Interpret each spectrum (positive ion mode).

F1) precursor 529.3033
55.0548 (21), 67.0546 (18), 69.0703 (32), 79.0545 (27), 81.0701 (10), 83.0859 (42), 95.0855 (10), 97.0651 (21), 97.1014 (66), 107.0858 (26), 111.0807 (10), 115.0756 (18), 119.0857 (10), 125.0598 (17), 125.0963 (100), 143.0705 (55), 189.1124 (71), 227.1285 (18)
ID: Fragments with one fitting formula: 143.0705 C7H11O3+, 125.0963 C8H13O+, 125.0598 C7H9O2+, 119.0857 C9H11+, 115.0756 C6H11O2+, 111.0807 C7H11O+, 107.0858 C8H11+, 97.1014 C7H13+, 97.0651 C6H9O+, 95.0855 C7H11+, 83.0859 C6H11+, 81.0701 C6H9+, 79.0545 C6H7+, 69.0703 C5H9+, 67.0546 C5H7+, 55.0548 C4H7+. Ranked ion formulas (unconfirmed): C26H46N2O7P+, score 0.15. tR 305 s.

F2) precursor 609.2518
79.0545 (29, C6H7+), 81.0701 (18, C6H9+), 95.0491 (25, C6H7O+), 105.0701 (48, C8H9+), 117.0701 (33, C9H9+), 128.0622 (24, C10H8+•), 129.0703 (32, C10H9+), 131.0855 (24, C10H11+), 141.0701 (30, C11H9+), 143.0857 (100, C11H11+), 155.0855 (21, C12H11+), 169.1012 (44, C13H13+), 227.1441 (63, C16H19O+), 309.1468 (23, C18H22NaO3+), 429.1885 (23, C22H30NaO7+), 489.2118 (34), 549.2313 (73, C26H38NaO11+ (loss of C2H4O2)), 609.2496 (98, C28H42NaO13+ precursor)
ID: Likely formula C28H42O13 ([M+Na]+, ion C28H42NaO13+). tR 299 s.

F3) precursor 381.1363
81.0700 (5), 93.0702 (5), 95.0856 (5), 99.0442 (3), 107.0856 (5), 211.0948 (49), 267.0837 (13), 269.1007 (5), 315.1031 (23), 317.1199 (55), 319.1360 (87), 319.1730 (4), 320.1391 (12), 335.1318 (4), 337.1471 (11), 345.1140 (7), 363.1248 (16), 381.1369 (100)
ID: Precursor loses CO2 to 337.1471, CH2O2 + H2O to 317.1199. Fragments with one fitting formula: 107.0856 C8H11+, 95.0856 C7H11+, 93.0702 C7H9+, 81.0700 C6H9+. tR 306 s.

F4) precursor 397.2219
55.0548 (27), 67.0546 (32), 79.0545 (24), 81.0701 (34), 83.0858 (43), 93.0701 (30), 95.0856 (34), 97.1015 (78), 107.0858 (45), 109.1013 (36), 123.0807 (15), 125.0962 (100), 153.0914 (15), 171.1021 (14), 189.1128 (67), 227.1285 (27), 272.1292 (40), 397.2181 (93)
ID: Fragments with one fitting formula: 171.1021 C9H15O3+, 153.0914 C9H13O2+, 125.0962 C8H13O+, 123.0807 C8H11O+, 109.1013 C8H13+, 107.0858 C8H11+, 97.1015 C7H13+, 95.0856 C7H11+, 93.0701 C7H9+, 83.0858 C6H11+, 81.0701 C6H9+, 79.0545 C6H7+, 67.0546 C5H7+, 55.0548 C4H7+. tR 303 s.

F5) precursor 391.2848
71.0860 (18, C5H11+), 81.0701 (35, C6H9+), 93.0700 (32, C7H9+), 95.0857 (52, C7H11+), 107.0856 (20, C8H11+), 109.1013 (19, C8H13+), 119.0860 (50, C9H11+), 121.1014 (39, C9H13+), 133.1016 (38, C10H13+), 145.1017 (40, C11H13+), 147.1167 (35, C11H15+), 149.0239 (48, C8H5O3+), 161.1328 (17, C12H17+), 215.1793 (61, C16H23+), 309.2592 (21, C23H33+ (loss of CH6O4)), 327.2679 (100, C23H35O+ (loss of CH2O2 + H2O)), 355.2652 (44), 373.2765 (42)
ID: Likely formula C24H38O4 ([M+H]+, ion C24H39O4+). A better scan would help confirm this. tR 304 s.
Structure candidates for C24H38O4 [M+H]+, most likely first: Apocholic acid, CC(CCC(=O)O)C1CCC2=C3CCC4CC(O)CCC4(C)C3CC(O)C21C, p=11%; not listed, p=89%

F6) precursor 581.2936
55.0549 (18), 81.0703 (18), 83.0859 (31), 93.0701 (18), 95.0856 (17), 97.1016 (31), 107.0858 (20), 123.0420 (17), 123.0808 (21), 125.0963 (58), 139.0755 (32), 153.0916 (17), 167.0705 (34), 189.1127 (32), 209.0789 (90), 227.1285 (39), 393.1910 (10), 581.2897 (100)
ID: Fragments with one fitting formula: 153.0916 C9H13O2+, 125.0963 C8H13O+, 123.0808 C8H11O+, 107.0858 C8H11+, 97.1016 C7H13+, 95.0856 C7H11+, 93.0701 C7H9+, 83.0859 C6H11+, 81.0703 C6H9+, 55.0549 C4H7+. Ranked ion formulas (unconfirmed): C28H46NaO11+, score 0.25. tR 306 s.

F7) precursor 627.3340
55.0548 (33, C4H7+), 67.0546 (13, C5H7+), 79.0545 (26, C6H7+), 81.0701 (26, C6H9+), 83.0858 (29, C6H11+), 93.0701 (14, C7H9+), 97.1014 (95, C7H13+), 107.0857 (37, C8H11+), 121.1015 (27, C9H13+), 125.0964 (100, C8H13O+), 131.0864 (14, C10H11+), 149.0966 (34, C10H13O+), 153.0914 (15, C9H13O2+), 189.1122 (76, C9H17O4+), 227.1280 (85, C12H19O4+), 319.1369 (28), 381.1366 (88), 627.3404 (29, C32H51O12+ precursor)
ID: Best ion formula, uncertain: C32H51O12+. tR 306 s.

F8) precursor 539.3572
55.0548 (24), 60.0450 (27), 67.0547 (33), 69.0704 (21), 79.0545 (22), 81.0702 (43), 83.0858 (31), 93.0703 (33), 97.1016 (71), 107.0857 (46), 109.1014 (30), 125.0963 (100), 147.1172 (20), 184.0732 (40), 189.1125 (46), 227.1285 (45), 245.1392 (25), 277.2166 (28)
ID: Fragments with one fitting formula: 147.1172 C11H15+, 125.0963 C8H13O+, 109.1014 C8H13+, 107.0857 C8H11+, 97.1016 C7H13+, 93.0703 C7H9+, 83.0858 C6H11+, 81.0702 C6H9+, 79.0545 C6H7+, 69.0704 C5H9+, 67.0547 C5H7+, 60.0450 C2H6NO+, 55.0548 C4H7+. tR 307 s.

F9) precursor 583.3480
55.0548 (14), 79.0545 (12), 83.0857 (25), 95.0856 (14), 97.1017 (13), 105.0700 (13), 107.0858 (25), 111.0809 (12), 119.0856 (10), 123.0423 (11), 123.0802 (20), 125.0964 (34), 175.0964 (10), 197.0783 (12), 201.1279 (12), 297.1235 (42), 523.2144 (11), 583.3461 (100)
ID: Fragments with one fitting formula: 125.0964 C8H13O+, 119.0856 C9H11+, 111.0809 C7H11O+, 107.0858 C8H11+, 105.0700 C8H9+, 97.1017 C7H13+, 95.0856 C7H11+, 83.0857 C6H11+, 79.0545 C6H7+, 55.0548 C4H7+. tR 299 s.

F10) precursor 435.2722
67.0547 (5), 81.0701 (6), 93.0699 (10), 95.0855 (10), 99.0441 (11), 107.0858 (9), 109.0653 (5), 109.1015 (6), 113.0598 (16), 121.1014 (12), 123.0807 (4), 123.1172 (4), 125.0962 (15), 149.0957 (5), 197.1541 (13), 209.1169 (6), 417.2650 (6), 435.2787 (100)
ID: Fragments with one fitting formula: 125.0962 C8H13O+, 123.1172 C9H15+, 123.0807 C8H11O+, 121.1014 C9H13+, 113.0598 C6H9O2+, 109.1015 C8H13+, 109.0653 C7H9O+, 107.0858 C8H11+, 99.0441 C5H7O2+, 95.0855 C7H11+, 93.0699 C7H9+, 81.0701 C6H9+, 67.0547 C5H7+. tR 298 s.

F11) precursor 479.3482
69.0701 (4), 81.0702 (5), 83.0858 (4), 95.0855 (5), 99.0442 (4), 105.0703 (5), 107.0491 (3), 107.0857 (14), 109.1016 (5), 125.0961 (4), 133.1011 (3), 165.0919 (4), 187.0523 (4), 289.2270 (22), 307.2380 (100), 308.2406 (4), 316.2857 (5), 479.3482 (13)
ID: Ranked ion formulas (unconfirmed): C27H47N2O5+, score 0.82. Under C27H47N2O5+: fragments: 316.2857 C18H38NO3+, 307.2380 C18H31N2O2+, 289.2270 C18H29N2O+, 125.0961 C8H13O+, 109.1016 C8H13+, 107.0857 C8H11+, 105.0703 C8H9+, 95.0855 C7H11+, 83.0858 C6H11+, 81.0702 C6H9+, 69.0701 C5H9+. tR 309 s.

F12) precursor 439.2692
55.0548 (23, C4H7+), 67.0546 (51, C5H7+), 69.0702 (25, C5H9+), 79.0545 (27, C6H7+), 81.0702 (73, C6H9+), 83.0857 (41, C6H11+), 93.0701 (53, C7H9+), 95.0857 (19, C7H11+), 97.1013 (96, C7H13+), 107.0857 (54, C8H11+), 121.1014 (25, C9H13+), 125.0964 (100, C8H13O+), 149.1329 (32, C11H17+), 159.1171 (18, C12H15+), 171.1015 (17, C9H15O3+), 189.1125 (59, C9H17O4+), 227.1283 (32, C12H19O4+), 439.2705 (57, C24H39O7+ precursor)
ID: Best ion formula, uncertain: C24H39O7+. tR 307 s.

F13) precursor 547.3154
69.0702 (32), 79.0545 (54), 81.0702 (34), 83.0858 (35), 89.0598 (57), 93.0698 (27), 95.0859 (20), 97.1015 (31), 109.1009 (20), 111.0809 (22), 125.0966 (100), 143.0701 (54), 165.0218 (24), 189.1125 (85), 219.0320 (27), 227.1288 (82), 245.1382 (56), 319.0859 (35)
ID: Fragments with one fitting formula: 125.0966 C8H13O+, 111.0809 C7H11O+, 109.1009 C8H13+, 97.1015 C7H13+, 95.0859 C7H11+, 93.0698 C7H9+, 89.0598 C4H9O2+, 83.0858 C6H11+, 81.0702 C6H9+, 79.0545 C6H7+, 69.0702 C5H9+. Often a marker: 89.0598 (polyethylene glycol unit); isomers are possible. tR 305 s.

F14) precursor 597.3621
97.1015 (4, C7H13+), 125.0963 (4, C8H13O+), 180.1022 (100, C10H14NO2+), 181.1052 (5), 211.0942 (2), 305.1866 (4), 353.2309 (11, C18H31N3O4+•), 409.2584 (11, C23H37O6+), 597.3635 (40, C33H49N4O6+ precursor)
ID: Best ion formula, uncertain: C33H49N4O6+. A better scan would help confirm this. tR 308 s.
Structure candidates for C33H48N4O6 [M+H]+, most likely first: Stercobilinogen, CCC1C(=O)NC(Cc2[nH]c(Cc3[nH]c(CC4NC(=O)C(C)C4CC)c(C)c3CCC(=O)O)c(CCC(=O)O)c2C)C1C, p=37%; not listed, p=63%

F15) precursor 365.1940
81.0701 (12, C6H9+), 93.0701 (15, C7H9+), 95.0859 (11, C7H11+), 105.0336 (13, C7H5O+), 107.0859 (6, C8H11+), 109.1013 (7, C8H13+), 127.0752 (11, C7H11O2+), 133.0288 (17, C8H5O2+), 133.1014 (6, C10H13+), 137.0601 (6, C8H9O2+), 149.0597 (19, C9H9O2+), 174.1284 (25), 240.1597 (5), 249.1458 (6, C13H22NaO3+), 321.1732 (12), 347.1494 (5), 347.1850 (23), 365.1950 (100, C18H30NaO6+ precursor)
ID: Best ion formula, uncertain: C18H30NaO6+. tR 307 s.

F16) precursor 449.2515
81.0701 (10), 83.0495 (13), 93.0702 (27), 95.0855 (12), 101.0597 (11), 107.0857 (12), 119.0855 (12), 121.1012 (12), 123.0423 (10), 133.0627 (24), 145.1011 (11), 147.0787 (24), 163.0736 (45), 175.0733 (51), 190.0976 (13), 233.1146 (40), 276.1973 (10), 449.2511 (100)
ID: Fragments with one fitting formula: 145.1011 C11H13+, 121.1012 C9H13+, 119.0855 C9H11+, 107.0857 C8H11+, 101.0597 C5H9O2+, 95.0855 C7H11+, 93.0702 C7H9+, 83.0495 C5H7O+, 81.0701 C6H9+. tR 305 s.

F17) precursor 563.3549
67.0547 (3, C5H7+), 81.0341 (3, C5H5O+), 83.0860 (4, C6H11+), 93.0703 (4, C7H9+), 95.0856 (6, C7H11+), 97.1013 (5, C7H13+), 107.0855 (11, C8H11+), 109.0643 (4, C7H9O+), 121.1015 (5, C9H13+), 123.0804 (3, C8H11O+), 125.0966 (13, C8H13O+), 145.1015 (3, C11H13+), 335.1828 (3, C17H28NaO5+), 363.2114 (5), 393.2088 (4), 447.2717 (18, C24H40NaO6+), 505.3160 (3), 563.3583 (100, C30H52NaO8+ precursor)
ID: Likely formula C30H52O8 ([M+Na]+, ion C30H52NaO8+). A better scan would help confirm this. tR 300 s.
Structure candidates for C30H52O8 [M+Na]+, most likely first: CC(C)(O)C=CCC(C)(O)C1CCC(C)(C2CCC(C3(C)CCC(C(C)(O)CC=CC(C)(C)OO)O3)O2)O1, p=17%; not listed, p=83%

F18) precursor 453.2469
81.0702 (15, C6H9+), 83.0858 (14, C6H11+), 93.0701 (19, C7H9+), 95.0856 (18, C7H11+), 97.1012 (33, C7H13+), 107.0857 (28, C8H11+), 109.1014 (12, C8H13+), 121.1014 (14, C9H13+), 125.0962 (39, C8H13O+), 135.1169 (41, C10H15+), 145.1014 (17, C11H13+), 163.1119 (53, C11H15O+), 181.1225 (11, C11H17O2+), 189.1121 (18, C9H17O4+), 209.1155 (28, C10H18NaO3+), 227.1282 (79, C12H19O4+), 265.1411 (14, C13H22NaO4+), 453.2449 (100, C22H38NaO8+ precursor)
ID: Best ion formula, uncertain: C22H38NaO8+. This ion alone may not settle the call. tR 299 s.

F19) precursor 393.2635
81.0702 (41, C6H9+), 93.0701 (49, C7H9+), 95.0857 (48, C7H11+), 97.0651 (22, C6H9O+), 99.0443 (53, C5H7O2+), 107.0857 (55, C8H11+), 109.0651 (40, C7H9O+), 119.0856 (22, C9H11+), 121.1017 (21, C9H13+), 123.0806 (23, C8H11O+), 125.0960 (68, C8H13O+), 145.1013 (22, C11H13+), 149.1337 (21), 163.1121 (23, C11H15O+), 205.1224 (100, C13H17O2+), 223.1333 (66, C13H19O3+), 245.0711 (42), 393.2649 (77, C23H37O5+ precursor)
ID: Ion formula C23H37O5+; adduct and structure open. A better scan would help confirm this. tR 304 s.

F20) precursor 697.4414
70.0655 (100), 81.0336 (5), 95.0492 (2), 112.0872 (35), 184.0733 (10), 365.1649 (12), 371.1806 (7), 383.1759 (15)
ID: Fragments with one fitting formula: 112.0872 C5H10N3+, 70.0655 C4H8N+. Often a marker: 70.0655 (proline immonium); isomers are possible. tR 305 s.

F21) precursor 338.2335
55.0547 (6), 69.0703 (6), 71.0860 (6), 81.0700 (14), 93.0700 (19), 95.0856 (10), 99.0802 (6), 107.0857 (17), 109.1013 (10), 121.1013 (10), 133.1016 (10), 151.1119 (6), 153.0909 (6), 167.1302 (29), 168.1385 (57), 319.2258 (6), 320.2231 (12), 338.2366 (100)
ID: Precursor loses H2O to 320.2231. Ranked ion formulas (unconfirmed): C19H32NO4+, score 0.87. Under C19H32NO4+: main product ions: 320.2231 C19H30NO3+, 168.1385 C10H18NO+, 153.0909 C9H13O2+, 151.1119 C10H15O+, 133.1016 C10H13+, 121.1013 C9H13+, 109.1013 C8H13+, 107.0857 C8H11+, 99.0802 C6H11O+, 95.0856 C7H11+, 93.0700 C7H9+, 81.0700 C6H9+, 71.0860 C5H11+, 69.0703 C5H9+, 55.0547 C4H7+. tR 308 s.

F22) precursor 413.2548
55.0547 (26, C4H7+), 67.0547 (29, C5H7+), 69.0703 (26, C5H9+), 81.0701 (59, C6H9+), 83.0857 (52, C6H11+), 93.0699 (31, C7H9+), 95.0855 (46, C7H11+), 97.1013 (68, C7H13+), 107.0857 (43, C8H11+), 109.1013 (41, C8H13+), 121.1013 (25, C9H13+), 123.0808 (29, C8H11O+), 123.1169 (77, C9H15+), 125.0963 (100, C8H13O+), 133.1013 (34, C10H13+), 187.1333 (32, C10H19O3+), 189.1121 (49, C9H17O4+), 227.1281 (23, C12H19O4+)
ID: Best ion formula, uncertain: C22H37O7+. tR 304 s.

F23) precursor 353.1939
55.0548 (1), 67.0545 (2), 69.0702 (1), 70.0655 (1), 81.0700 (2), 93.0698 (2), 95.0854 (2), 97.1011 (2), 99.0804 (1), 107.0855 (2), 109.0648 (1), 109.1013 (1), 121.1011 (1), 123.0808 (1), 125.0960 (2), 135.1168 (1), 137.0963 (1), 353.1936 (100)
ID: Fragments with one fitting formula: 137.0963 C9H13O+, 135.1168 C10H15+, 125.0960 C8H13O+, 123.0808 C8H11O+, 121.1011 C9H13+, 109.1013 C8H13+, 109.0648 C7H9O+, 107.0855 C8H11+, 99.0804 C6H11O+, 97.1011 C7H13+, 95.0854 C7H11+, 93.0698 C7H9+, 81.0700 C6H9+, 70.0655 C4H8N+, 69.0702 C5H9+, 67.0545 C5H7+, 55.0548 C4H7+. Often a marker: 70.0655 (proline immonium); isomers are possible. tR 302 s.

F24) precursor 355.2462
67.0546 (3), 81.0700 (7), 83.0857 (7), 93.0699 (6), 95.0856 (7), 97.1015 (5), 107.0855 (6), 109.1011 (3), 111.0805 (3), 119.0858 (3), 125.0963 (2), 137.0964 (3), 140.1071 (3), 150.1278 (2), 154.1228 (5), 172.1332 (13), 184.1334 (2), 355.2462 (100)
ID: Fragments with one fitting formula: 154.1228 C9H16NO+, 150.1278 C10H16N+, 140.1071 C8H14NO+, 137.0964 C9H13O+, 125.0963 C8H13O+, 119.0858 C9H11+, 111.0805 C7H11O+, 109.1011 C8H13+, 107.0855 C8H11+, 97.1015 C7H13+, 95.0856 C7H11+, 93.0699 C7H9+, 83.0857 C6H11+, 81.0700 C6H9+, 67.0546 C5H7+. tR 300 s.

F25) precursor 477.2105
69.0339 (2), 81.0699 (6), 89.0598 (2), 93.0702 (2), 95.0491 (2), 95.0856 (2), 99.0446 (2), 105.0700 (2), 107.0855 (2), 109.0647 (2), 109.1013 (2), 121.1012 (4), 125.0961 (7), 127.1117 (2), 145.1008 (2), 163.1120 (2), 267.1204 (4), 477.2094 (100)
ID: Fragments with one fitting formula: 163.1120 C11H15O+, 145.1008 C11H13+, 127.1117 C8H15O+, 125.0961 C8H13O+, 121.1012 C9H13+, 109.1013 C8H13+, 109.0647 C7H9O+, 107.0855 C8H11+, 105.0700 C8H9+, 99.0446 C5H7O2+, 95.0856 C7H11+, 95.0491 C6H7O+, 93.0702 C7H9+, 89.0598 C4H9O2+, 81.0699 C6H9+, 69.0339 C4H5O+. Often a marker: 89.0598 (polyethylene glycol unit); isomers are possible. tR 299 s.

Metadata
Species: Homo sapiens
Instrument: Q Exactive
Extract: 50% ethanol
Method: C18 RP-UHPLC Q Exactive positive
Swab type: S3
Material: feces
Title: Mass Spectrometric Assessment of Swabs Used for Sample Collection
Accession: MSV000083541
